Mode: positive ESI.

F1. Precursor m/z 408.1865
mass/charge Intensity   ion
167.070     100         C9H11O3+
211.097     13          C11H15O4+ (loss of C6H15NO6)
168.074     11
229.107     8           C11H17O5+ (loss of C6H13NO5)
193.086     6           C11H13O3+
Annotation: [M+NH4]+ of C17H26O10; a weak lead is COc1cc(CC(O)CO)cc(OC)c1OC1OC(CO)C(O)C(O)C1O or something close to it. RT 0.8 min.
Ranked candidates for C17H26O10 [M+NH4]+: 0.53 COc1cc(CC(O)CO)cc(OC)c1OC1OC(CO)C(O)C(O)C1O; 0.10 Todatriol glucoside, COc1cc(CC(O)COC2OC(CO)C(O)C(O)C2O)cc(O)c1OC; 0.06 COc1cc(CC(O)COC2OC(CO)C(O)C(O)C2O)cc(OC)c1O; 0.31 other

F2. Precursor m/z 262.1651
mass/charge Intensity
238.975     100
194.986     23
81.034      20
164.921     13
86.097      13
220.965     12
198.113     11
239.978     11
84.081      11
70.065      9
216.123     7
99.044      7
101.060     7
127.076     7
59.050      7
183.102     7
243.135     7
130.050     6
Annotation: Ion formula probably C12H24NO5+. Much of the strong signal is not assigned to this ion. RT 0.8 min.

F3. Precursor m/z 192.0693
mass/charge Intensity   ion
132.048     100         C5H10NOS+ (loss of C2H4O2)
86.060      78          C4H8NO+ (loss of C3H6O2S)
133.032     43          C5H9O2S+ (loss of C2H5NO)
105.001     31          C3H5O2S+ (loss of C4H9NO)
170.973     28
55.018      14          C3H3O+ (loss of C4H11NO2S)
141.971     13
142.978     13
133.051     12
188.925     12
99.044      10          C5H7O2+ (loss of C2H7NOS)
146.060     9
120.081     8
192.066     7
128.020     7
102.037     7           C4H8NS+ (loss of C3H6O3)
82.933      6
135.045     6
Annotation: [M+H]+ of C7H13NO3S, probably 3-(2-acetamidoethylsulfanyl)propanoic acid, CC(=O)NCCSCCC(=O)O. Likely class: Carboxylic acids and derivatives. RT 0.8 min.
Ranked candidates for C7H13NO3S [M+H]+: 0.71 3-(2-acetamidoethylsulfanyl)propanoic acid, CC(=O)NCCSCCC(=O)O; 0.29 other

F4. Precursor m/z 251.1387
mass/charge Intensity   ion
251.139     100         precursor
80.050      60          C5H6N+ (loss of C8H13NO3)
148.112     43          C10H14N+ (loss of C3H5NO3)
84.081      31          C5H10N+ (loss of C8H9NO3)
163.039     29          C9H7O3+ (loss of C4H12N2)
137.046     23
223.003     20
206.082     18          C11H12NO3+ (loss of C2H7N)
208.170     16
69.070      14          C5H9+ (loss of C8H10N2O3)
234.113     12          C13H16NO3+ (loss of NH3)
72.081      11          C4H10N+ (loss of C9H9NO3)
88.039      10          C3H6NO2+ (loss of C10H13NO)
241.013     10
192.088     9
130.087     9           C6H12NO2+ (loss of C7H7NO)
124.112     8           C8H14N+ (loss of C5H5NO3)
179.014     7
Annotation: Ion formula probably C13H19N2O3+. RT 0.8 min.

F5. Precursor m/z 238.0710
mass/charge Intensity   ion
192.066     100         C10H10NO3+ (loss of CH2O2)
238.071     35          precursor
193.069     12
164.070     11          C9H10NO2+ (loss of C2H2O3)
194.082     10          C10H12NO3+ (loss of CO2)
179.118     10
89.060      8
192.102     6
84.081      5
193.134     4
220.097     4
175.123     4
Annotation: Ion C11H12NO5+, likely [M+H]+ of C11H11NO5; structure open. RT 0.8 min.

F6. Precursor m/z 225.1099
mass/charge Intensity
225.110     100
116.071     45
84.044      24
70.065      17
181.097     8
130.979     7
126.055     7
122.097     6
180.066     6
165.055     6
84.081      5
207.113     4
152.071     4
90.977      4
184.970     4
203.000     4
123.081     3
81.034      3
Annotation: Low-mass fragments fit 152.071 C8H10NO2+, 122.097 C8H12N+, 116.071 C5H10NO2+, 84.081 C5H10N+, 70.065 C4H8N+. No formula scored well. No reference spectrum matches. RT 0.7 min.

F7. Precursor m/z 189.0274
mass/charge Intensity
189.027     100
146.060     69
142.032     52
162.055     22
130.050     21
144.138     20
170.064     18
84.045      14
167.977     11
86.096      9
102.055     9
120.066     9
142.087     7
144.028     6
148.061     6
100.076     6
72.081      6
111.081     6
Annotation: Ion formula probably C7H6N2NaO3+. Another ion of the same compound would help confirm this. Much of the strong signal is not assigned to this ion. RT 0.8 min.

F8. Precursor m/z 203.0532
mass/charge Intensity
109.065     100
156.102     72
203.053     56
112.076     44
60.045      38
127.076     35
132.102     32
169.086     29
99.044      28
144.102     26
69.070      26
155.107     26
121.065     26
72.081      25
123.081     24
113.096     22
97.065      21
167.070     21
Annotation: Low-mass fragments fit 99.044 C5H7O2+, 97.065 C6H9O+, 60.045 C2H6NO+. No formula scored well. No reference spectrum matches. RT 0.8 min.
